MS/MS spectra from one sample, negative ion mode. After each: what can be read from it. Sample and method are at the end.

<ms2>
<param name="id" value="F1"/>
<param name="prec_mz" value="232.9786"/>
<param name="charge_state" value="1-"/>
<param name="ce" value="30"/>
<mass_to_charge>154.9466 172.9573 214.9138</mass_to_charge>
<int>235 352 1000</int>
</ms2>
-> Likely inorganic or metal-containing ion. The spectrum may be mixed. Observed at 1237 s.

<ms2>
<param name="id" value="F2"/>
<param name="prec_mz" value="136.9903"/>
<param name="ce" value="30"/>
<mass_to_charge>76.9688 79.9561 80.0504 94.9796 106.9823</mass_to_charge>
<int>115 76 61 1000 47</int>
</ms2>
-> Tentative composition C3H5O4S-. Observed at 1237 s.
Peak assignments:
  94.9796 CH3O3S- (C2H2O lost)
  76.9688 CHO2S- (C2H4O2 lost)

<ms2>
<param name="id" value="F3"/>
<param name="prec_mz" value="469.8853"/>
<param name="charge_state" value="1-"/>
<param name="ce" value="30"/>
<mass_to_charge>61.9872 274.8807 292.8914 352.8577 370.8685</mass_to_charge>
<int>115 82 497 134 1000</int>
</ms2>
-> Likely inorganic or metal-containing ion. Observed at 1237 s.

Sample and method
Source: Mus musculus
Instrument: Thermo Q Exactive HF-X Orbitrap
Run details: method: HILIC negative mode; treatment: fed (control); genotype: wild type; material: Liver; extract: acetonitrile/methanol/water 4/4/2
Project: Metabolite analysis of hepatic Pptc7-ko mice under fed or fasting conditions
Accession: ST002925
